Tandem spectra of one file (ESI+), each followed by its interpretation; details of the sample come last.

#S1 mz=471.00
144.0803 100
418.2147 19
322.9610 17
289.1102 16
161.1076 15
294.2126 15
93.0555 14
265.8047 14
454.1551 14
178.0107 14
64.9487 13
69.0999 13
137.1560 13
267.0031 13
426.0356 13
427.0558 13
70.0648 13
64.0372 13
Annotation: No annotation. Observed at 5.9 min. Collision energy 15.

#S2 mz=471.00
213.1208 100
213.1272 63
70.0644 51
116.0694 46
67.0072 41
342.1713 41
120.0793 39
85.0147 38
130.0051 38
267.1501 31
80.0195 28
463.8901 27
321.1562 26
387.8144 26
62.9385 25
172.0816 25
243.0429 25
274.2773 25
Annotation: Unknown. Observed at 5.2 min. Collision energy 15.

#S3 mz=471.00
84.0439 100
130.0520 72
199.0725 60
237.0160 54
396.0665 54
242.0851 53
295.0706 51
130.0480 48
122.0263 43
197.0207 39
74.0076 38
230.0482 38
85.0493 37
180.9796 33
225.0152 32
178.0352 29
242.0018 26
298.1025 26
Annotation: Unknown. Observed at 1.7 min. Collision energy 15.

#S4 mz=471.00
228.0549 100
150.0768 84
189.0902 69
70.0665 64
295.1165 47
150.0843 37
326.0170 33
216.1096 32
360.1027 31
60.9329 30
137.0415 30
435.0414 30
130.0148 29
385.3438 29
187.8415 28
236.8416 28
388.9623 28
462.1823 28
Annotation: Not annotated. Observed at 4.1 min. Collision energy 15.

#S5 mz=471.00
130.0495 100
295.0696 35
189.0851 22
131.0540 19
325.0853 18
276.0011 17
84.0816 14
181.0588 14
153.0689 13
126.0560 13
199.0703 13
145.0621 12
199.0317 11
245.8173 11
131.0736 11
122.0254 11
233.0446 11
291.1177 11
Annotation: Unknown. Observed at 1.7 min. Collision energy 15.

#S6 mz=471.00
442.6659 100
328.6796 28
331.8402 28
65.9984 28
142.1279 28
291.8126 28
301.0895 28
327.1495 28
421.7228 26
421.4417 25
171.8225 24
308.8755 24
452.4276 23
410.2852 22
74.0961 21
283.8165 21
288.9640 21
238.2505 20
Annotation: No confident match or formula. Observed at 0.2 min. Collision energy 15.

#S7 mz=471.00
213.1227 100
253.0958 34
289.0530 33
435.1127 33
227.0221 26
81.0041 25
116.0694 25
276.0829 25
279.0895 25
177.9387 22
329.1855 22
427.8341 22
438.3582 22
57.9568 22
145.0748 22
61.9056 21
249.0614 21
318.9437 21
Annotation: Unassigned. Observed at 5.2 min. Collision energy 15.

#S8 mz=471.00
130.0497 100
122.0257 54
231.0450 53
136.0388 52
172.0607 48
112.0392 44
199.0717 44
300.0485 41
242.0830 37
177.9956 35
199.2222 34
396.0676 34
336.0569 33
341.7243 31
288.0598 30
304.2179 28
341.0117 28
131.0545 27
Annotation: No annotation. Observed at 1.6 min. Collision energy 15.

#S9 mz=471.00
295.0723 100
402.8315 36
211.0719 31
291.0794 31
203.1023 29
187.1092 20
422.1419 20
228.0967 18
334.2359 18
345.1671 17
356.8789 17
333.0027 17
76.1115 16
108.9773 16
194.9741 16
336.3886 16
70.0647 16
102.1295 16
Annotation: No confident match or formula. Observed at 2.7 min. Collision energy 15.

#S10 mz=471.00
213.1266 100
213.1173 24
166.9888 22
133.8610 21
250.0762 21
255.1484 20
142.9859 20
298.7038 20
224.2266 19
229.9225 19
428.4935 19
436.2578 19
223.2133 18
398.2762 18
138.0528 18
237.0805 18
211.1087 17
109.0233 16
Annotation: Unassigned. Observed at 5.1 min. Collision energy 15.

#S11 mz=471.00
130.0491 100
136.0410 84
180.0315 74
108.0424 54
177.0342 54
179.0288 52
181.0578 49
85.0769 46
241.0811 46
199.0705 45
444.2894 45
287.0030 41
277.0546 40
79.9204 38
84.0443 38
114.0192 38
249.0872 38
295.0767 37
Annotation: Not annotated. Observed at 1.7 min. Collision energy 15.

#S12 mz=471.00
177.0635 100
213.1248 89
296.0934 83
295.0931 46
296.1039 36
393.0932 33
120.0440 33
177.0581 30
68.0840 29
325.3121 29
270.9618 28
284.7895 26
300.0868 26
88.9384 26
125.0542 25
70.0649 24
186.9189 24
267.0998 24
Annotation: Unassigned. Observed at 5.4 min. Collision energy 15.

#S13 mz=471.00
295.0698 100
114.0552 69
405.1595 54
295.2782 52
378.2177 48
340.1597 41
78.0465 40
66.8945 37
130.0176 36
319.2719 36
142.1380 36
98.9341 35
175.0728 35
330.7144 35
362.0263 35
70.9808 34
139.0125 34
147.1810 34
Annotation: No confident match or formula. Observed at 2.3 min. Collision energy 15.

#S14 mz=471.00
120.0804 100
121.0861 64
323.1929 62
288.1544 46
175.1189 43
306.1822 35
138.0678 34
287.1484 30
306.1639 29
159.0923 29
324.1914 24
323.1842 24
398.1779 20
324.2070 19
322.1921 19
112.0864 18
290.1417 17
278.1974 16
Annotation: Unassigned. Observed at 7.0 min. Collision energy 15.

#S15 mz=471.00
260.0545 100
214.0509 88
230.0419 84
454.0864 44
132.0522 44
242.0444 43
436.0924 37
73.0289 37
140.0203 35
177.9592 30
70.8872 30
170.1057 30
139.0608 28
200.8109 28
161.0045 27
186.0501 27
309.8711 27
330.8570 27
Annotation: Not annotated. Observed at 1.9 min. Collision energy 15.

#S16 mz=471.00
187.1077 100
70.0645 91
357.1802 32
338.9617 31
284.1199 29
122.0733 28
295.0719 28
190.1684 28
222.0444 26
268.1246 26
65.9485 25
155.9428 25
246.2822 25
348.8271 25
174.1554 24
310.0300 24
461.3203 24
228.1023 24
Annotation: Unknown. Observed at 2.7 min. Collision energy 15.

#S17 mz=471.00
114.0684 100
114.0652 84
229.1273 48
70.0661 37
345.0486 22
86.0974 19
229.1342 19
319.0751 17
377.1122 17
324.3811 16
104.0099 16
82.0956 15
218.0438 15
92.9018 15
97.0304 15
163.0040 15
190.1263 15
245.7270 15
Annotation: No confident match or formula. Observed at 6.7 min. Collision energy 15.

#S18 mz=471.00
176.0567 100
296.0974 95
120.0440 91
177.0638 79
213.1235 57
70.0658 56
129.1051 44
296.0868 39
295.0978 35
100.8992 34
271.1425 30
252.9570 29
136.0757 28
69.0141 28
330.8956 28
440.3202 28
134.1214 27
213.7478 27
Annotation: Unassigned. Observed at 5.3 min. Collision energy 15.

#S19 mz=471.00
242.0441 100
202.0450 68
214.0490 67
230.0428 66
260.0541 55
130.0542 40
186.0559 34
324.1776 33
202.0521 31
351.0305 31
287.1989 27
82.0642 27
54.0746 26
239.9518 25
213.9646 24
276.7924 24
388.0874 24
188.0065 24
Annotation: Unassigned. Observed at 1.8 min. Collision energy 15.

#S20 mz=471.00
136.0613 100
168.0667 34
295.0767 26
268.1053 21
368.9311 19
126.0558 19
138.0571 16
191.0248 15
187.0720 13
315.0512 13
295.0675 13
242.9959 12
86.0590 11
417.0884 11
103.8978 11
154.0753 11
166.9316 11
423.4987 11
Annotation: Unassigned. Observed at 2.1 min. Collision energy 15.

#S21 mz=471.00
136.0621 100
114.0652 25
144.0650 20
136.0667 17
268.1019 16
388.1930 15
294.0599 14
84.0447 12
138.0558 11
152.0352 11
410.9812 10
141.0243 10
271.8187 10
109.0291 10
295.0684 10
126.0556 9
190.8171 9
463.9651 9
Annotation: Unknown. Observed at 2.1 min. Collision energy 15.

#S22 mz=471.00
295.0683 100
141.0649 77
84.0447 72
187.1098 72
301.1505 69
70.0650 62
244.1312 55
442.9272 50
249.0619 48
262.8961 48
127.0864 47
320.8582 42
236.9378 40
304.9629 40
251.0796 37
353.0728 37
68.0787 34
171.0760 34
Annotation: Not annotated. Observed at 2.6 min. Collision energy 15.

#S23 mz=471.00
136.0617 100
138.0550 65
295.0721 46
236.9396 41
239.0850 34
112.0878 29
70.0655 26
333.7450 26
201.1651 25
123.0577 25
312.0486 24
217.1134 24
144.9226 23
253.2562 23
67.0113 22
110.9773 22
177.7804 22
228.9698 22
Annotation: Unassigned. Observed at 2.4 min. Collision energy 15.

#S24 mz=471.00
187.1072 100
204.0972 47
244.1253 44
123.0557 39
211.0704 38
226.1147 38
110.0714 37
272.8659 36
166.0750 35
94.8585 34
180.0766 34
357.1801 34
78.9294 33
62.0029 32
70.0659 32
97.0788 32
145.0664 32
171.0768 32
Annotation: Unassigned. Observed at 2.7 min. Collision energy 15.

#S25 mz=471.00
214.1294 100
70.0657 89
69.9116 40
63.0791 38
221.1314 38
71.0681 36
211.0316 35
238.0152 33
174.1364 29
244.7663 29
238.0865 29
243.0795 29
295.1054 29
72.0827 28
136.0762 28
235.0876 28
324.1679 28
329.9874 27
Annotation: Unknown. Observed at 6.3 min. Collision energy 15.

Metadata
Instrument: Waters SYNAPT G2-S
